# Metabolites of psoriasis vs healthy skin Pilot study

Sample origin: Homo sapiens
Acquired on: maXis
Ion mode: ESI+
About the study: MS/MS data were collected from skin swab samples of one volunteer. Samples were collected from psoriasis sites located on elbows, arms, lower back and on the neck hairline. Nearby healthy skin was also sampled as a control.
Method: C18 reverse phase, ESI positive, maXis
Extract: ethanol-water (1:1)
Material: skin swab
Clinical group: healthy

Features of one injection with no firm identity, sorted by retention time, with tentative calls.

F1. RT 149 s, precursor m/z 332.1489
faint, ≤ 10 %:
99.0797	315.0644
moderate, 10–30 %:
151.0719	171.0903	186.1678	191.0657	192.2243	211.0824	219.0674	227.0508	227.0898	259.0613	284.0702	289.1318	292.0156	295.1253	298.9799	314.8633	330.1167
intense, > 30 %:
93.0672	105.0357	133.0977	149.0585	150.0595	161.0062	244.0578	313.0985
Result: Ion formula probably C18H22NO5+. This scan alone may not settle the call. Some main peaks are unassigned, so the spectrum may be mixed.

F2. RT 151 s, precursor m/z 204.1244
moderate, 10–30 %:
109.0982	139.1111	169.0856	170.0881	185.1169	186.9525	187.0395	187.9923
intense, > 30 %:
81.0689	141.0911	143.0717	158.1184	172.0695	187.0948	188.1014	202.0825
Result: Neutral losses: CH2O2 to 158.1184. By mass alone: 141.0911 C8H13O2+. Formula: undetermined. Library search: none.

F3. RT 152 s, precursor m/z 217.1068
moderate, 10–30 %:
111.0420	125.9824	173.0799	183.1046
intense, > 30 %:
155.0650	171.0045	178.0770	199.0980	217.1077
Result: The ion is C10H17O5+. This scan alone may not settle the call.

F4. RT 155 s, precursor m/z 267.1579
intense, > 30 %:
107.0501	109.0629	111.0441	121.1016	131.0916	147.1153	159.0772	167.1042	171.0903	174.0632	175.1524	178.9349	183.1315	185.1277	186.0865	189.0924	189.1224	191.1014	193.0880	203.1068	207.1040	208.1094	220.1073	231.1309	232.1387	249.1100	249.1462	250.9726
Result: Neutral losses: H2O to 249.1462. By mass alone: 121.1016 C9H13+, 111.0441 C6H7O2+. Formula: undetermined. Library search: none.

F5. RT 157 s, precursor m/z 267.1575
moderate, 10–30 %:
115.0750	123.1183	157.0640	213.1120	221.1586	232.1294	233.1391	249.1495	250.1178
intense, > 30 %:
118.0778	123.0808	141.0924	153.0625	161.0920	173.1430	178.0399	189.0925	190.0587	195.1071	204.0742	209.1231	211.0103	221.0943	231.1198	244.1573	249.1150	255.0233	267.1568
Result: By mass alone: 123.0808 C8H11O+. Formula: undetermined. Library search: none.

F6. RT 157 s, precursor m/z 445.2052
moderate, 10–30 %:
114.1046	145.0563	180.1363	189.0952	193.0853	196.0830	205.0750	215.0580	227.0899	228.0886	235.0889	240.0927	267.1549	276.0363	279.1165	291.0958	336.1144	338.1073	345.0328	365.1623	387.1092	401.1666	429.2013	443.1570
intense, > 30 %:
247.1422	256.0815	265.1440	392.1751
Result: Ion formula probably C21H33O10+. This scan alone may not settle the call. Some main peaks are unassigned, so the spectrum may be mixed.

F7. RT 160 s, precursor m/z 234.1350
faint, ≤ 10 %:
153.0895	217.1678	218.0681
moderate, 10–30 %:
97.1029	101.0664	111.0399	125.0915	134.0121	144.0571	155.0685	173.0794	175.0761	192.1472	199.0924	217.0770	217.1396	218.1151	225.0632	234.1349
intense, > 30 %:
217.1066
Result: Ion formula probably C10H20NO5+. This scan alone may not settle the call.

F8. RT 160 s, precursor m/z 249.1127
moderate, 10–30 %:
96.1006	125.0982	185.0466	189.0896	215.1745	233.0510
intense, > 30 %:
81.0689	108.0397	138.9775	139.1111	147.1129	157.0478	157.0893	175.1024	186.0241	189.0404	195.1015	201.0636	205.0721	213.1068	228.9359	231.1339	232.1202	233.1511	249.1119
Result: Ion formula probably C14H17O4+. This scan alone may not settle the call. Some main peaks are unassigned, so the spectrum may be mixed.

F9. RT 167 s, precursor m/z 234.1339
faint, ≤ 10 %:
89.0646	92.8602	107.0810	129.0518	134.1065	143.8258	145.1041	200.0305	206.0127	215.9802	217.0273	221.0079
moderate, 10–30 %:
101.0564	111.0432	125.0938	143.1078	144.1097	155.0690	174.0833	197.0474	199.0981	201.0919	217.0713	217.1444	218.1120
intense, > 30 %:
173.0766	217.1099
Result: The ion is C10H20NO5+. This scan alone may not settle the call.

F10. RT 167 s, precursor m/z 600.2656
faint, ≤ 10 %:
113.0770	157.0603	159.0796 [C11H11O+]	164.0373	188.0797	219.1003	220.1061	233.1155	237.1157	251.1276 [C14H19O4+]	252.1315	257.0782	265.1053	268.1270	291.0924	291.9070	318.0497	339.1498	421.2079 [C19H33O10+ (C9H9NO3 lost)]	430.0996	545.0329	560.1031
moderate, 10–30 %:
250.1147
intense, > 30 %:
249.1131 [C14H17O4+]	267.1253 [C17H17NO2+•]
Result: The ion is C28H42NO13+. This scan alone may not settle the call.

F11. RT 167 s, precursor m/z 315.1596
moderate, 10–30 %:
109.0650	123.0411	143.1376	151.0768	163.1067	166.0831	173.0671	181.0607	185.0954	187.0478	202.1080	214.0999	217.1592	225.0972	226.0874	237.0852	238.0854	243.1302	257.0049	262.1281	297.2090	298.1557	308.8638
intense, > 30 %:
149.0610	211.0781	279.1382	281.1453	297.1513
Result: The ion is C19H23O4+. Some main peaks are unassigned, so the spectrum may be mixed.

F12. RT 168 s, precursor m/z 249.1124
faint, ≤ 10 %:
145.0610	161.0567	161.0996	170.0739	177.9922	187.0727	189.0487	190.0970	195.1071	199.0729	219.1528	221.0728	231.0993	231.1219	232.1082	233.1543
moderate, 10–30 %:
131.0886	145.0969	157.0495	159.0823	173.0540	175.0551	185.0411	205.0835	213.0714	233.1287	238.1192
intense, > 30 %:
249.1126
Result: Ion formula probably C14H17O4+.

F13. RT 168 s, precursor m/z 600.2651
faint, ≤ 10 %:
151.0426	202.0967	219.1263	220.1103	245.1772	265.1056	412.1829 [C16H30NO11+ (C12H12O2 lost)]	598.5681
moderate, 10–30 %:
137.0578	180.0883	198.0784	205.0864 [C12H13O3+]	219.1020 [C13H15O3+]	250.1175	251.1327	263.1281 [C15H19O4+]	264.0899	266.0577 [C16H10O4+•]	268.1317	269.1243	296.0243 [C8H10NO11+]	323.1468	340.1720	386.1710 [C22H26O6+•]	411.1753	570.5441
intense, > 30 %:
249.1122 [C14H17O4+]	267.1234 [C14H19O5+]
Result: Likely Lyoniresinol 9'-glucoside, COc1cc(C2c3c(cc(OC)c(O)c3OC)CC(CO)C2COC2OC(CO)C(O)C(O)C2O)cc(OC)c1O or a close isomer (C28H38O13, [M+NH4]+).
Chance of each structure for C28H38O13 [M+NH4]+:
0.47 Lyoniresinol 9'-glucoside, COc1cc(C2c3c(cc(OC)c(O)c3OC)CC(CO)C2COC2OC(CO)C(O)C(O)C2O)cc(OC)c1O
0.16 Lyoniresinol 9-glucoside, COc1cc(C2c3c(cc(OC)c(O)c3OC)CC(COC3OC(CO)C(O)C(O)C3O)C2CO)cc(OC)c1O
0.07 COc1cc(C2c3c(cc(OC)c(OC)c3O)CC(COC3OC(CO)C(O)C(O)C3O)C2CO)cc(O)c1OC
0.05 COc1cc(C2c3c(cc(OC)c(OC)c3O)CC(CO)C2COC2OC(CO)C(O)C(O)C2O)cc(OC)c1O
0.25 none of these

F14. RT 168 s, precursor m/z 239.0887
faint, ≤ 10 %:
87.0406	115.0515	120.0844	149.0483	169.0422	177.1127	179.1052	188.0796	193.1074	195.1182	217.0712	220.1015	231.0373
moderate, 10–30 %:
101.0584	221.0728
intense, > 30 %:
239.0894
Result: Ion formula probably C10H16NaO5+. Another ion of the same compound would help confirm this.

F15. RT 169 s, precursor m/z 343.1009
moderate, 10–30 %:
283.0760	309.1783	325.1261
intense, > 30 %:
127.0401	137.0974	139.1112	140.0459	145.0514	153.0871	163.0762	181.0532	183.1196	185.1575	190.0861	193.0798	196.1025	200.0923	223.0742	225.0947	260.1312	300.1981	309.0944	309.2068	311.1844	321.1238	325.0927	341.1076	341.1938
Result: Ion formula probably C15H19O9+. This scan alone may not settle the call. Some main peaks are unassigned, so the spectrum may be mixed.

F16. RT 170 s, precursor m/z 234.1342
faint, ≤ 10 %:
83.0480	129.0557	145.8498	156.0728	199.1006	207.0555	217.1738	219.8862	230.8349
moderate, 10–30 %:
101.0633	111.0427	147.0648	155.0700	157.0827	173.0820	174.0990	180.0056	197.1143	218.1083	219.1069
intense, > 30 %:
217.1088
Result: The ion is C10H20NO5+. This scan alone may not settle the call.

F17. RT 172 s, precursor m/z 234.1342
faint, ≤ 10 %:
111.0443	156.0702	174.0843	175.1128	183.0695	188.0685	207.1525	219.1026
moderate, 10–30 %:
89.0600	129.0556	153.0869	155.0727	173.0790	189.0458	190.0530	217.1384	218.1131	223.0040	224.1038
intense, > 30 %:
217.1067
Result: The ion is C10H20NO5+.

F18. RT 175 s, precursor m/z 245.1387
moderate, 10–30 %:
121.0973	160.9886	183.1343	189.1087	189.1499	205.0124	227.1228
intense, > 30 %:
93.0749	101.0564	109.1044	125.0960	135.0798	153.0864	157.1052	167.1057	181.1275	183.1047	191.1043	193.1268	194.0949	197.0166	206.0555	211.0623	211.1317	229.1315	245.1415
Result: By mass alone: 125.0960 C8H13O+, 121.0973 C4H13N2O2+. Formula: undetermined. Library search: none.

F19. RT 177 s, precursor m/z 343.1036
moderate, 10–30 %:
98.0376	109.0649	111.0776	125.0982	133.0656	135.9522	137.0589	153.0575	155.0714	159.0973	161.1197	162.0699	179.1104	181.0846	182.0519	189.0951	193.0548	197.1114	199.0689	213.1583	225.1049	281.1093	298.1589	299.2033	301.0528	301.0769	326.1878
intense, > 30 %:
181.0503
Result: Ion formula probably C15H19O9+. This scan alone may not settle the call. Some main peaks are unassigned, so the spectrum may be mixed.
